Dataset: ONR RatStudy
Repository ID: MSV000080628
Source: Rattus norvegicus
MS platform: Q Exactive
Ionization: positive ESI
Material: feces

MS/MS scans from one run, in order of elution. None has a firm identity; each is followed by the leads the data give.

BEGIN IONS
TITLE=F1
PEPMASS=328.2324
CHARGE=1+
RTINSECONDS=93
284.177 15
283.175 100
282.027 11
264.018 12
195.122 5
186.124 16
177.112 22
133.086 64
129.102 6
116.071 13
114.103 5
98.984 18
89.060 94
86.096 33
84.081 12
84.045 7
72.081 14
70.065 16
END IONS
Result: Best ion formula, uncertain: C14H34NO7+.
Assigned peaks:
- m/z 89.060 C4H9O2+
- m/z 133.086 C6H13O3+ loss of C8H21NO4
- m/z 177.112 C8H17O4+ loss of C6H17NO3
- m/z 195.122 C8H19O5+ loss of C6H15NO2
- m/z 283.175 C12H27O7+ loss of C2H7N

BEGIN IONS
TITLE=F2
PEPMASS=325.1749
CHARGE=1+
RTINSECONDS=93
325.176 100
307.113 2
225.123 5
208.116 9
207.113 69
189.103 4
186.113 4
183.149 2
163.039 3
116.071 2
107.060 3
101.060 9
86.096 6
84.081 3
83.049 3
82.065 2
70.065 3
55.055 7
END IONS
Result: Best ion formula, uncertain: C16H25N2O5+. A better scan would help confirm this.
Assigned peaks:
- m/z 55.055 C4H7+
- m/z 84.081 C5H10N+
- m/z 86.096 C5H12N+
- m/z 101.060 C5H9O2+
- m/z 107.060 C6H7N2+
- m/z 163.039 C9H7O3+ loss of C7H18N2O2
- m/z 186.113 C9H16NO3+ loss of C7H9NO2
- m/z 189.103 C11H13N2O+ loss of C5H12O4
- m/z 207.113 C11H15N2O2+ loss of C5H10O3
- m/z 225.123 C11H17N2O3+ loss of C5H8O2
- m/z 325.176 C16H25N2O5+ precursor

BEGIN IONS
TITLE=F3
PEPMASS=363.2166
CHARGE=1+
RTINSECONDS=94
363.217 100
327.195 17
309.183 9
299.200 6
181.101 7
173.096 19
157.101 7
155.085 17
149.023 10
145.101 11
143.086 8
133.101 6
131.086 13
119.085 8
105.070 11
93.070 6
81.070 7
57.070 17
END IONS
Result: Mass differences fit 2 H2O to 327.195, CH2O2 + H2O to 299.200. Small ions: 157.101 C12H13+, 155.085 C12H11+, 145.101 C11H13+, 143.086 C11H11+, 133.101 C10H13+, 131.086 C10H11+, 119.085 C9H11+, 105.070 C8H9+, 93.070 C7H9+, 81.070 C6H9+, 57.070 C4H9+. No confident formula. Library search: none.

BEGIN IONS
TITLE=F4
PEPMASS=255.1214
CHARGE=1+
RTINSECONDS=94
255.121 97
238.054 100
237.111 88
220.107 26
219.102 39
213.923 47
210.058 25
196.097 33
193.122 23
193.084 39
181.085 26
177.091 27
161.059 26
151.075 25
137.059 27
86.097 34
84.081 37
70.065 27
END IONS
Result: Mass differences fit H2O to 237.111. Small ions: 86.097 C5H12N+, 84.081 C5H10N+, 70.065 C4H8N+. No confident formula. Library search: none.

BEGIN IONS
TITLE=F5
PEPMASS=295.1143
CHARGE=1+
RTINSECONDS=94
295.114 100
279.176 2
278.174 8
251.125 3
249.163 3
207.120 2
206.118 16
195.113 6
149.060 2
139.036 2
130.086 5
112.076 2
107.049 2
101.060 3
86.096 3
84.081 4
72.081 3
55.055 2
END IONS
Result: C11H15N6O4+; most likely C11H14N6O4 as [M+H]+. No structure assigned. A better scan would help confirm this.
Candidates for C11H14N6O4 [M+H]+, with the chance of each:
- 0.15 COC(=O)C(NC(=O)Nc1ncnc2nc[nH]c12)C(C)O (in silico)
- 0.85 not listed
Assigned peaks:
- m/z 55.055 C4H7+
- m/z 72.081 C4H10N+
- m/z 84.081 C5H10N+
- m/z 86.096 C5H12N+
- m/z 101.060 C5H9O2+ loss of C6H6N6O2
- m/z 107.049 C7H7O+ loss of C4H8N6O3
- m/z 112.076 C6H10NO+ loss of C5H5N5O3
- m/z 130.086 C6H12NO2+ loss of C5H3N5O2
- m/z 251.125 C10H15N6O2+ loss of CO2
- m/z 295.114 C11H15N6O4+ precursor

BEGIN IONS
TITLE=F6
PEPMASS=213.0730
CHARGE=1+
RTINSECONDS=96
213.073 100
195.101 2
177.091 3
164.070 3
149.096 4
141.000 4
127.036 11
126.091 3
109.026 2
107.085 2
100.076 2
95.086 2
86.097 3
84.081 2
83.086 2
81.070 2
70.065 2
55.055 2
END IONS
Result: Small ions: 83.086 C6H11+, 81.070 C6H9+, 70.065 C4H8N+, 55.055 C4H7+. No confident formula. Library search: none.

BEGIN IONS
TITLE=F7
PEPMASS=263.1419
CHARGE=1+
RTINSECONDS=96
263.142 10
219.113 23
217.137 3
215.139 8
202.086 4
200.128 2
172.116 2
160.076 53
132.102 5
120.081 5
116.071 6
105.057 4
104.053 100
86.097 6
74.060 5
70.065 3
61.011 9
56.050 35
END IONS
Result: C11H23N2O3S+; most likely C11H22N2O3S as [M+H]+. No structure assigned.
Candidates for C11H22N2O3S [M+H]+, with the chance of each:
- 0.30 methionylisoleucine, CCC(C)C(NC(=O)C(N)CCSC)C(=O)O
- 0.17 Met-Leu, CSCCC(N)C(=O)NC(CC(C)C)C(=O)O
- 0.53 not listed
Assigned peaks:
- m/z 56.050 C3H6N+
- m/z 61.011 C2H5S+
- m/z 74.060 C3H8NO+ loss of C8H15NO2S
- m/z 86.097 C5H12N+ loss of C6H11NO3S
- m/z 104.053 C4H10NS+ loss of C7H13NO3
- m/z 116.071 C5H10NO2+ loss of C6H13NOS
- m/z 120.081 C8H10N+ loss of C3H13NO3S
- m/z 132.102 C6H14NO2+ loss of C5H9NOS
- m/z 215.139 C10H19N2O3+ loss of CH4S
- m/z 263.142 C11H23N2O3S+ precursor

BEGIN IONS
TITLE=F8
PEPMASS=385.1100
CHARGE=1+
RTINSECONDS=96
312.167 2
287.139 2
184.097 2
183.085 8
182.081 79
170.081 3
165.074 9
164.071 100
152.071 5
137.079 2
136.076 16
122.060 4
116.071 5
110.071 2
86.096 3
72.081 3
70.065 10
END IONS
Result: Small ions: 116.071 C5H10NO2+, 70.065 C4H8N+. No confident formula. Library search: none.

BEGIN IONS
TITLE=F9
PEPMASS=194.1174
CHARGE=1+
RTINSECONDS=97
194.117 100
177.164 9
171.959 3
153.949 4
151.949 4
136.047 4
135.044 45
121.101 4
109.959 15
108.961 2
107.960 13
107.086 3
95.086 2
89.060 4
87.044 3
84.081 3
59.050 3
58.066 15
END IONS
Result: C11H16NO2+; most likely C11H15NO2 as [M+H]+. No structure assigned.
Assigned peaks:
- m/z 58.066 C3H8N+ loss of C8H8O2
- m/z 59.050 C3H7O+ loss of C8H9NO
- m/z 84.081 C5H10N+ loss of C6H6O2
- m/z 87.044 C4H7O2+ loss of C7H9N
- m/z 95.086 C7H11+ loss of C4H5NO2
- m/z 107.086 C8H11+ loss of C3H5NO2
- m/z 135.044 C8H7O2+ loss of C3H9N
- m/z 194.117 C11H16NO2+ precursor

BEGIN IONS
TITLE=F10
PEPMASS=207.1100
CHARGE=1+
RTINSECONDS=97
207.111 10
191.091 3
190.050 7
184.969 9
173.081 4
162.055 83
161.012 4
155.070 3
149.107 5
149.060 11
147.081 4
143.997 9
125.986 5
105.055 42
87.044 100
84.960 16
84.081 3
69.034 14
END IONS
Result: C9H16N2NaO2+; most likely C9H16N2O2 as [M+Na]+. No structure assigned. This ion alone may not settle the call.
Assigned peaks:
- m/z 69.034 C4H5O+ loss of C5H11N2NaO
- m/z 87.044 C4H7O2+ loss of C5H9N2Na
- m/z 149.107 C9H13N2+ loss of H3NaO2
- m/z 207.111 C9H16N2NaO2+ precursor

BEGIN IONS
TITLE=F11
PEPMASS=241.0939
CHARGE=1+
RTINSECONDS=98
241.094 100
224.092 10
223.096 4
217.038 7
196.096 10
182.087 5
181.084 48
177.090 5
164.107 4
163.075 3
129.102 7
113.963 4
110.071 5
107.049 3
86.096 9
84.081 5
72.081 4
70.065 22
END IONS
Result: Best ion formula, uncertain: C12H14N2NaO2+. This ion alone may not settle the call.

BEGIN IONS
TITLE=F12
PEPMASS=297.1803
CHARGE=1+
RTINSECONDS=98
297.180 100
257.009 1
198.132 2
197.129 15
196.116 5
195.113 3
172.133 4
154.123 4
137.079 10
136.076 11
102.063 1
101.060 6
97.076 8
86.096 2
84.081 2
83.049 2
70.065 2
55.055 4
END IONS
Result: Best ion formula, uncertain: C15H25N2O4+.
Assigned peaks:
- m/z 55.055 C4H7+
- m/z 70.065 C4H8N+
- m/z 83.049 C5H7O+
- m/z 84.081 C5H10N+
- m/z 86.096 C5H12N+
- m/z 97.076 C5H9N2+
- m/z 101.060 C5H9O2+ loss of C10H16N2O2
- m/z 136.076 C8H10NO+ loss of C7H15NO3
- m/z 154.123 C9H16NO+ loss of C6H9NO3
- m/z 172.133 C9H18NO2+ loss of C6H7NO2
- m/z 195.113 C10H15N2O2+ loss of C5H10O2
- m/z 197.129 C10H17N2O2+ loss of C5H8O2
- m/z 297.180 C15H25N2O4+ precursor

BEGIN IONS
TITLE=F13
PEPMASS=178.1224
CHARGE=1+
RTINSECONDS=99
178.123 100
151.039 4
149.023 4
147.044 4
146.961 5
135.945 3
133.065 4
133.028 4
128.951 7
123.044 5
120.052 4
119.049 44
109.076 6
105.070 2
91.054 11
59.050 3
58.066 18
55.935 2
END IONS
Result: [M]+ of C11H16NO; best candidate, uncertain: trimethyl(phenacyl)azanium, C[N+](C)(C)CC(=O)c1ccccc1.
Candidates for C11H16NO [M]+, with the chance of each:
- 0.59 trimethyl(phenacyl)azanium, C[N+](C)(C)CC(=O)c1ccccc1
- 0.41 not listed
Assigned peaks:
- m/z 58.066 C3H8N+ loss of C8H8O
- m/z 59.050 C3H7O+ loss of C8H9N
- m/z 91.054 C7H7+ loss of C4H9NO
- m/z 105.070 C8H9+ loss of C3H7NO
- m/z 119.049 C8H7O+ loss of C3H9N
- m/z 133.065 C9H9O+ loss of C2H7N
- m/z 178.123 C11H16NO+ precursor

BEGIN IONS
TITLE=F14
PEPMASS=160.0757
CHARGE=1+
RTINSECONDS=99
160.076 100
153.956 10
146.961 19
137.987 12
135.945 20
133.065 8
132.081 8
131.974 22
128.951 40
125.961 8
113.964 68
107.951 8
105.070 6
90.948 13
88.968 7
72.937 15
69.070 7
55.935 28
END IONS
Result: Best ion formula, uncertain: C10H10NO+. Some main peaks are unassigned, so the spectrum may be mixed.

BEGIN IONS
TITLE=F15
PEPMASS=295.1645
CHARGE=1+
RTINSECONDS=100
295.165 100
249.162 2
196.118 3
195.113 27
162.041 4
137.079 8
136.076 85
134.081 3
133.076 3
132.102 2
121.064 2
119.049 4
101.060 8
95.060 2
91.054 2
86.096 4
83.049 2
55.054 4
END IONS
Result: Likely H-Tyr-Leu-OH, CC(C)CC(NC(=O)C(N)Cc1ccc(O)cc1)C(=O)O or a close isomer (C15H22N2O4, [M+H]+).
Candidates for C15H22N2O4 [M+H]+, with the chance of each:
- 0.15 H-Tyr-Ile-OH, CCC(C)C(NC(=O)C(N)Cc1ccc(O)cc1)C(=O)O
- 0.09 H-Tyr-Leu-OH, CC(C)CC(NC(=O)C(N)Cc1ccc(O)cc1)C(=O)O
- 0.76 not listed
Assigned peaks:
- m/z 55.054 C4H7+
- m/z 86.096 C5H12N+
- m/z 101.060 C5H9O2+ loss of C10H14N2O2
- m/z 119.049 C8H7O+ loss of C7H16N2O3
- m/z 136.076 C8H10NO+ loss of C7H13NO3
- m/z 195.113 C10H15N2O2+ loss of C5H8O2
- m/z 295.165 C15H23N2O4+ precursor

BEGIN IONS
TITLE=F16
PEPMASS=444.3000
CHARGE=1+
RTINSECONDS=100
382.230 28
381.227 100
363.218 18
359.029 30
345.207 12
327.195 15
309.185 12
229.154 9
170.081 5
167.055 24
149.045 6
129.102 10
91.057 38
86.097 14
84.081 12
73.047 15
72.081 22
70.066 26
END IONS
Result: Small ions: 86.097 C5H12N+, 84.081 C5H10N+, 72.081 C4H10N+, 70.066 C4H8N+. No confident formula. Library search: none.

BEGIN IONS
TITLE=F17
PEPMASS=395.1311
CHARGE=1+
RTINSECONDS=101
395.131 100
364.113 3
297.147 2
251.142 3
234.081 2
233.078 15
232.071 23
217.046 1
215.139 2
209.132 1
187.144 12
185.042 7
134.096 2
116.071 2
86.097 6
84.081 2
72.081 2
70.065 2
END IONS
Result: Mass differences fit C6H10O5 to 233.078. Small ions: 134.096 C9H12N+, 116.071 C5H10NO2+, 86.097 C5H12N+, 84.081 C5H10N+, 72.081 C4H10N+, 70.065 C4H8N+. No confident formula. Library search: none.

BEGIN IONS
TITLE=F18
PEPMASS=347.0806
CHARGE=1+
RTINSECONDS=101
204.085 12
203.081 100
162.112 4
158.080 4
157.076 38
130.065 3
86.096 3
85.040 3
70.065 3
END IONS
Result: Small ions: 157.076 C10H9N2+. Candidate ion formulas, none certain: C15H15N4O4S+ (score 0.39, explains 85%). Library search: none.

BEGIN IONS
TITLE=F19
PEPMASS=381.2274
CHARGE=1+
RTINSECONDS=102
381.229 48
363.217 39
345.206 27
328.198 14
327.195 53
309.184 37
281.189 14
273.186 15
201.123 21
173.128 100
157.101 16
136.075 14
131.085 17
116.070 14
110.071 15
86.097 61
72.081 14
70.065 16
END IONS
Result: Mass differences fit H2O to 363.217, 2 H2O to 345.206, 3 H2O to 327.195. Small ions: 157.101 C12H13+, 131.085 C10H11+, 116.070 C5H10NO2+, 86.097 C5H12N+, 72.081 C4H10N+, 70.065 C4H8N+. Candidate ion formulas, none certain: C22H29N4O2+ (score 0.31, explains 91%). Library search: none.

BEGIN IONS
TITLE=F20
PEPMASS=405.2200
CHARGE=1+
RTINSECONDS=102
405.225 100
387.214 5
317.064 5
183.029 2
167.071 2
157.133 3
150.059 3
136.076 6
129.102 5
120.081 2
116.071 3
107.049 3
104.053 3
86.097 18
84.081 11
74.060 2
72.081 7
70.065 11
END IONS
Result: Small ions: 120.081 C8H10N+, 116.071 C5H10NO2+, 86.097 C5H12N+, 84.081 C5H10N+, 74.060 C3H8NO+, 72.081 C4H10N+, 70.065 C4H8N+. Candidate ion formulas, none certain: C22H33N2O3S+ (score 0.15, explains 82%). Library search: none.

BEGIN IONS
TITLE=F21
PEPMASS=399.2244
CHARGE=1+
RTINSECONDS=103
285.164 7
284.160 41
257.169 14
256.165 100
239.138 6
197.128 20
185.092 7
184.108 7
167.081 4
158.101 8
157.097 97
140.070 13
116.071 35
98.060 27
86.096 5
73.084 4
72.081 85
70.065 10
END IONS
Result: C18H31N4O6+; most likely C18H30N4O6 as [M+H]+. No structure assigned.
Assigned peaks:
- m/z 70.065 C4H8N+
- m/z 72.081 C4H10N+
- m/z 86.096 C5H12N+
- m/z 98.060 C5H8NO+
- m/z 116.071 C5H10NO2+
- m/z 140.070 C7H10NO2+
- m/z 157.097 C7H13N2O2+
- m/z 167.081 C8H11N2O2+
- m/z 184.108 C8H14N3O2+
- m/z 185.092 C8H13N2O3+
- m/z 197.128 C10H17N2O2+
- m/z 239.138 C12H19N2O3+ loss of C6H12N2O3
- m/z 256.165 C12H22N3O3+ loss of C6H9NO3
- m/z 284.160 C13H22N3O4+ loss of C5H9NO2

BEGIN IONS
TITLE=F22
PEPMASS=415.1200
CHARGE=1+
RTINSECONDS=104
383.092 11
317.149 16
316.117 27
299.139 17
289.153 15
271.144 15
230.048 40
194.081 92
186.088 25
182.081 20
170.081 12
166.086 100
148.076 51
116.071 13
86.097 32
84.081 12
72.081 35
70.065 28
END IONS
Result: Candidate ion formulas, none certain: C18H24KN4O3S+ (score 0.82, explains 97%); C14H27N2O8S2+ (score 0.11, explains 93%). If right, neutral C18H24N4O3S, [M+K]+. If C18H24KN4O3S+: fragment formulas: 383.092 C17H20KN4O2S+, 289.153 C16H21N2O3+, 271.144 C16H19N2O2+, 194.081 C10H12NO3+, 186.088 C7H12N3O3+, 182.081 C9H12NO3+, 170.081 C8H12NO3+, 166.086 C9H12NO2+, 148.076 C9H10NO+, 116.071 C5H10NO2+, 86.097 C5H12N+, 84.081 C5H10N+, 72.081 C4H10N+, 70.065 C4H8N+. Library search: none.

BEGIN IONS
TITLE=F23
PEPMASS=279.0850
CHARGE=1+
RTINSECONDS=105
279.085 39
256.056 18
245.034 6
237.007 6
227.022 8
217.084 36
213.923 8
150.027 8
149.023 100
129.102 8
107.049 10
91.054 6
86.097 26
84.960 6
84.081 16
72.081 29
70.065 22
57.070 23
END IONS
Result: Small ions: 91.054 C7H7+, 86.097 C5H12N+, 84.081 C5H10N+, 72.081 C4H10N+, 70.065 C4H8N+, 57.070 C4H9+. No confident formula. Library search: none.

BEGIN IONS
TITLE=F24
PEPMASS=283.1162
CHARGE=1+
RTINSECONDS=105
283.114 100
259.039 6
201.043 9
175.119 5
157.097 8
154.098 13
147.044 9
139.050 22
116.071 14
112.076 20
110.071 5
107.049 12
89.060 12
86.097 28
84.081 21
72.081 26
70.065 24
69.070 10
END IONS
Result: Small ions: 139.050 C6H7N2O2+, 116.071 C5H10NO2+, 112.076 C6H10NO+, 89.060 C4H9O2+, 86.097 C5H12N+, 84.081 C5H10N+, 72.081 C4H10N+, 70.065 C4H8N+, 69.070 C5H9+. No confident formula. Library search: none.

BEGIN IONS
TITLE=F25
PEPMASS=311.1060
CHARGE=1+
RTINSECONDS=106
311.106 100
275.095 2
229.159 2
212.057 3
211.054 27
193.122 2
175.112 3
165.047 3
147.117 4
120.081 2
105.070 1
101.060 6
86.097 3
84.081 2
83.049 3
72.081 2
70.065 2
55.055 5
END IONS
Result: Small ions: 147.117 C11H15+, 120.081 C8H10N+, 105.070 C8H9+, 86.097 C5H12N+, 84.081 C5H10N+, 72.081 C4H10N+, 70.065 C4H8N+, 55.055 C4H7+. Candidate ion formulas, none certain: C14H19N2O4S+ (score 0.40, explains 89%). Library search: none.
